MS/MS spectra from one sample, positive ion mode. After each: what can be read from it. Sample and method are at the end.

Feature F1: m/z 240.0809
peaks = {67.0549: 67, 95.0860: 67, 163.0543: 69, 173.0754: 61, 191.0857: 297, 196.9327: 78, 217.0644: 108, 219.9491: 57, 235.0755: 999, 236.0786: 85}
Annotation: Small ions: 95.0860 C7H11+. No confident formula. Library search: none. Retention 2.4 min.

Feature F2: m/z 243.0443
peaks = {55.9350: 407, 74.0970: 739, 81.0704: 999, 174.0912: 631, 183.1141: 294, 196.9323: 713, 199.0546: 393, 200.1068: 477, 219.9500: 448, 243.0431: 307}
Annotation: Neutral losses: CO2 to 199.0546. Small ions: 81.0704 C6H9+. No confident formula. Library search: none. Retention 2.1 min.

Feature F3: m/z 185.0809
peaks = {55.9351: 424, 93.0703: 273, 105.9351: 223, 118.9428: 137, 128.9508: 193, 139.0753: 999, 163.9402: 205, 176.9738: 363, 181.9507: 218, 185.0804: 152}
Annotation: Composition C9H13O4+; not identified further. Some main peaks are unassigned, so the spectrum may be mixed. Retention 2.3 min.

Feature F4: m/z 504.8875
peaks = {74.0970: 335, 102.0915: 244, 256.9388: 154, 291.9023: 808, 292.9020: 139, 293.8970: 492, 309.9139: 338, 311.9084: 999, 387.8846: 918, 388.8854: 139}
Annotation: Likely inorganic or metal-containing ion. Estimated probability 0.80. Retention 2.0 min.

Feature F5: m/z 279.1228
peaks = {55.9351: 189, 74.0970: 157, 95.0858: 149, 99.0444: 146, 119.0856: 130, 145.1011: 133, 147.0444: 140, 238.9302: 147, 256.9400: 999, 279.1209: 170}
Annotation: Small ions: 145.1011 C11H13+, 119.0856 C9H11+, 99.0444 C5H7O2+, 95.0858 C7H11+, 74.0970 C4H12N+. No confident formula. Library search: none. Retention 2.5 min.

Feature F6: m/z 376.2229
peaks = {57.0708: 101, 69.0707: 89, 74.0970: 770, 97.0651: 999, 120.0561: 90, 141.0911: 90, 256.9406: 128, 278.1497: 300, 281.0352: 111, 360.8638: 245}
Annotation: Small ions: 141.0911 C8H13O2+, 120.0561 C6H6N3+, 97.0651 C6H9O+, 74.0970 C4H12N+. Formula candidates: C20H30N3O4+ (57% of fragment height). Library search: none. Retention 2.3 min.

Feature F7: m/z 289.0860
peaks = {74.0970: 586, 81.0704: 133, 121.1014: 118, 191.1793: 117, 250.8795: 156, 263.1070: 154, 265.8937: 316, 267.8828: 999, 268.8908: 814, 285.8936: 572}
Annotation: Small ions: 81.0704 C6H9+, 74.0970 C4H12N+. No confident formula. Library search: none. Retention 2.2 min.

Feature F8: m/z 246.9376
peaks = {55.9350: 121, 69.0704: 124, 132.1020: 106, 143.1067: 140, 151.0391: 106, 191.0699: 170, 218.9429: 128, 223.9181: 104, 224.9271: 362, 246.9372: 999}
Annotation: Neutral losses: CO to 218.9429. No confident formula. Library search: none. Retention 2.1 min.

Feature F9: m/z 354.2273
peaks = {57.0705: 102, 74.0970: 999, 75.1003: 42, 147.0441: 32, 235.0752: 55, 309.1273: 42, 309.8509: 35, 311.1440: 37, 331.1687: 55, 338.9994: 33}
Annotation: Tentative composition C19H32NO5+. Estimated probability 0.84. Retention 2.5 min.
Annotated peaks: m/z 74.0970 C4H12N+ | m/z 57.0705 C4H9+

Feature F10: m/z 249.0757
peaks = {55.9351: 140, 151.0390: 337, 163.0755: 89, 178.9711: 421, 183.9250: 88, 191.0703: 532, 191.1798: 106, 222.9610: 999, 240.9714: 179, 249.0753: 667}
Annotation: Composition C13H13O5+; not identified further. This scan alone may not settle the call. Some main peaks are unassigned, so the spectrum may be mixed. Retention 2.1 min.

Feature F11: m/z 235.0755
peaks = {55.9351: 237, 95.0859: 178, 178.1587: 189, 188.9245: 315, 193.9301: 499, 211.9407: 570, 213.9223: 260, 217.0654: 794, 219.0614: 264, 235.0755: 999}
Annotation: Neutral losses: H2O to 217.0654. Small ions: 95.0859 C7H11+. No confident formula. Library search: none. Retention 2.4 min.

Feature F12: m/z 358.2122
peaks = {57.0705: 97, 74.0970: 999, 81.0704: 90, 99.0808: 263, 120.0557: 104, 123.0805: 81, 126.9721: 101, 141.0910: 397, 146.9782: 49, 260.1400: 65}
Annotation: Formula candidates: C20H28N3O3+ (64% of fragment height). The first would be C20H27N3O3 as [M+H]+. Under C20H28N3O3+: fragment formulas: 260.1400 C14H18N3O2+, 141.0910 C8H13O2+, 123.0805 C8H11O+, 120.0557 C6H6N3+, 99.0808 C6H11O+, 81.0704 C6H9+, 74.0970 C4H12N+, 57.0705 C4H9+. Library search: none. Retention 2.4 min.

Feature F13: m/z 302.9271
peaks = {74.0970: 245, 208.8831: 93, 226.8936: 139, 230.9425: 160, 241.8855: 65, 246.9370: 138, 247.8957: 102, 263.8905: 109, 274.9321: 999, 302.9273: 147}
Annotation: Likely inorganic or metal-containing ion. Estimated probability 0.80. Retention 2.3 min.

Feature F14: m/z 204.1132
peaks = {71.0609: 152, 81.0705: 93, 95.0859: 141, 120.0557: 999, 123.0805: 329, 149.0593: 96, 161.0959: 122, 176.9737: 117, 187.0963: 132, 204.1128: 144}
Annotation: Formula candidates: C11H14N3O+ (58% of fragment height). The first would be C11H13N3O as [M+H]+. Under C11H14N3O+: assigned ions: 123.0805 C8H11O+, 120.0557 C6H6N3+, 95.0859 C7H11+, 81.0705 C6H9+, 71.0609 C3H7N2+. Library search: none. Retention 2.1 min.

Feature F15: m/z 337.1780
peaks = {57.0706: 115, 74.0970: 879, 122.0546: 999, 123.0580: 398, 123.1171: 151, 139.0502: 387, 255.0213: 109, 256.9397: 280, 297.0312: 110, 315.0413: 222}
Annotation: Small ions: 123.1171 C9H15+, 74.0970 C4H12N+. No confident formula. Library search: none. Retention 2.3 min.

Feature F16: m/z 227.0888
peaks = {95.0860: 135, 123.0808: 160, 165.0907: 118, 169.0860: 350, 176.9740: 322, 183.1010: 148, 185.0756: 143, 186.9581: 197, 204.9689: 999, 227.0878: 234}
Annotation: Small ions: 95.0860 C7H11+. No confident formula. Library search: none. Retention 2.3 min.

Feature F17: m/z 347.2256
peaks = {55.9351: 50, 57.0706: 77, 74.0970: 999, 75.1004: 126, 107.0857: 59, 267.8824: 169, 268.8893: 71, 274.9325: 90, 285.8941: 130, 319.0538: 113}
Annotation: Small ions: 107.0857 C8H11+, 74.0970 C4H12N+. No confident formula. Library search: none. Retention 2.1 min.

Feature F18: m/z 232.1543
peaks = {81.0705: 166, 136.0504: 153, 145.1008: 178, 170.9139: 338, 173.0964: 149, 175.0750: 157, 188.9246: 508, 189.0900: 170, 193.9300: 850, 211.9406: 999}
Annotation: Tentative composition C11H22NO4+. Another ion of the same compound would help confirm this. Some main peaks are unassigned, so the spectrum may be mixed. Retention 2.1 min.

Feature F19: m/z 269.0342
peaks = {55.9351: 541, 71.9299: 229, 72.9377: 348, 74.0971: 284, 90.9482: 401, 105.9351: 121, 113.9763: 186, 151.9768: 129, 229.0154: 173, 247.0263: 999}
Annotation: Reads as iron adduct ion (FeC10H15NO4+). Estimated probability 0.87. Retention 2.3 min.

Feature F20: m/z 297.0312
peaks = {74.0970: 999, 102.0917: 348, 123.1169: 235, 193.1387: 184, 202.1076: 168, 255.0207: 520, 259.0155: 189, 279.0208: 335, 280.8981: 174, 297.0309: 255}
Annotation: Neutral losses: H2O to 279.0208, C2H2O to 255.0207. Small ions: 74.0970 C4H12N+. No confident formula. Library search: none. Retention 2.4 min.

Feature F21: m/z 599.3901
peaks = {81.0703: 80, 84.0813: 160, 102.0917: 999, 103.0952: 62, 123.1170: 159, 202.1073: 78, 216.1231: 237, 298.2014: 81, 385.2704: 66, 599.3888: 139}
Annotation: Small ions: 123.1170 C9H15+, 102.0917 C5H12NO+, 84.0813 C5H10N+, 81.0703 C6H9+. Formula candidates: C31H55N2O9+ (76% of fragment height). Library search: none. Retention 2.4 min.

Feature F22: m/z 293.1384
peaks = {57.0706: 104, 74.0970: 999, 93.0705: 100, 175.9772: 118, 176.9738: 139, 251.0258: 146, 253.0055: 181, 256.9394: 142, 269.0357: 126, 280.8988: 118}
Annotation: Small ions: 93.0705 C7H9+, 74.0970 C4H12N+. No confident formula. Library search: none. Retention 2.2 min.

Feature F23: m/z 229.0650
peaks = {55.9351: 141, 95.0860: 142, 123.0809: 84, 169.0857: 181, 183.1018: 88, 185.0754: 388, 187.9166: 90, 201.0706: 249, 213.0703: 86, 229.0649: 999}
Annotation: Neutral losses: CO to 201.0706, CO2 to 185.0754. Small ions: 123.0809 C8H11O+, 95.0860 C7H11+. No confident formula. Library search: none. Retention 2.3 min.

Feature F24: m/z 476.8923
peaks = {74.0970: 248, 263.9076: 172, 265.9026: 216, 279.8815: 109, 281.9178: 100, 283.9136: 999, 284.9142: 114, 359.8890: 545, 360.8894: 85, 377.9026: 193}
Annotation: Likely inorganic or metal-containing ion. Estimated probability 0.65. Retention 2.0 min.

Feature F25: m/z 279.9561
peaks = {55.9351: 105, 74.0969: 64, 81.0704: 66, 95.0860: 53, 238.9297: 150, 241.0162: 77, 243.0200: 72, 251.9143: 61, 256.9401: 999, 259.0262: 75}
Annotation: Reads as iron adduct ion (FeC4H8N4O5S+). Estimated probability 0.67. Retention 2.0 min.

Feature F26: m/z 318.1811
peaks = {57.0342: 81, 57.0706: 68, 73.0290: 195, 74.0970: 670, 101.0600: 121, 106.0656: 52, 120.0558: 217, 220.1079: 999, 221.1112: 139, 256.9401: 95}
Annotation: Formula candidates: C17H24N3O3+ (69% of fragment height). The first would be C17H23N3O3 as [M+H]+. Under C17H24N3O3+: peaks explained: 220.1079 C11H14N3O2+, 120.0558 C6H6N3+, 106.0656 C7H8N+, 101.0600 C5H9O2+, 74.0970 C4H12N+, 73.0290 C3H5O2+, 57.0706 C4H9+, 57.0342 C3H5O+. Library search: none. Retention 2.1 min.

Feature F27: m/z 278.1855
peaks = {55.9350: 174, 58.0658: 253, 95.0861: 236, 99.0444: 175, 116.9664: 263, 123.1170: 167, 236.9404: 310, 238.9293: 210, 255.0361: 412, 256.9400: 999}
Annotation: Small ions: 123.1170 C9H15+, 99.0444 C5H7O2+, 95.0861 C7H11+. No confident formula. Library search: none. Retention 2.5 min.

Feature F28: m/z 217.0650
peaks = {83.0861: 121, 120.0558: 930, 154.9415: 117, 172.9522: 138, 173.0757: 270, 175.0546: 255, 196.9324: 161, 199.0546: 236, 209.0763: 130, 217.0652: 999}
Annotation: Neutral losses: H2O to 199.0546, C2H2O to 175.0546, CO2 to 173.0757. Small ions: 83.0861 C6H11+. No confident formula. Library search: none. Retention 2.5 min.

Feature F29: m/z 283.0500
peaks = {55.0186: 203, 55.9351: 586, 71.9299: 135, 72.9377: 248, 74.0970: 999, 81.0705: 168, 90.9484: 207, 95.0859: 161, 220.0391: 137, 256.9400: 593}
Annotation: Small ions: 95.0859 C7H11+, 81.0705 C6H9+, 74.0970 C4H12N+. No confident formula. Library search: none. Retention 2.1 min.

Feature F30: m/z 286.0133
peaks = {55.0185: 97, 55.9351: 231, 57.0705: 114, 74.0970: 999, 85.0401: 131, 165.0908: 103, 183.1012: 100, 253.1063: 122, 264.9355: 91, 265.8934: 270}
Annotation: Small ions: 85.0401 C3H5N2O+, 74.0970 C4H12N+. No confident formula. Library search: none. Retention 2.1 min.

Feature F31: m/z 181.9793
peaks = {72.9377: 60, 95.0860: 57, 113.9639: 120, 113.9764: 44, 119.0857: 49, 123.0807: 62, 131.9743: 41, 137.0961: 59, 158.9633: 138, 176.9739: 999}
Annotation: Likely inorganic or metal-containing ion. Estimated probability 0.80. Retention 2.4 min.

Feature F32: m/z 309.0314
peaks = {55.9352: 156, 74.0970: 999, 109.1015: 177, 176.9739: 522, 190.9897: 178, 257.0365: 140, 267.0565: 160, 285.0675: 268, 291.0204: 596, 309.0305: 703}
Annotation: Small ions: 74.0970 C4H12N+. No confident formula. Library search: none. Retention 2.1 min.

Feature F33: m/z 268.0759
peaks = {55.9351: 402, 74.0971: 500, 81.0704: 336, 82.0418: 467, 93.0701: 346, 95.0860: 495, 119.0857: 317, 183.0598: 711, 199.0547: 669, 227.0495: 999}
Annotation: Small ions: 119.0857 C9H11+, 95.0860 C7H11+, 93.0701 C7H9+, 81.0704 C6H9+. No confident formula. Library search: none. Retention 2.2 min.

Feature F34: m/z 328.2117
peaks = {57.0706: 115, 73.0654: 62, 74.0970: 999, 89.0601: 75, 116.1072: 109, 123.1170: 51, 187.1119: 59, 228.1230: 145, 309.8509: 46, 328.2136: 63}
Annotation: Tentative composition C17H30NO5+. Another ion of the same compound would help confirm this. Estimated probability 0.87. Retention 2.1 min.
Annotated peaks: m/z 328.2136 C17H30NO5+ (precursor) | m/z 228.1230 C11H18NO4+ loss of C6H12O | m/z 123.1170 C9H15+ | m/z 116.1072 C6H14NO+ | m/z 74.0970 C4H12N+ | m/z 73.0654 C4H9O+ | m/z 57.0706 C4H9+

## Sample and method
Source given for the study: environmental samples
Mass spectrometer: Q Exactive HF
Preparation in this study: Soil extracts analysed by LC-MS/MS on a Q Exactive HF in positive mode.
Method: positive mode LC-MS/MS, Q Exactive HF
Material: forest soil
Setting: forest
Project: Tuebingen Forest Soil Meta-Metabolome
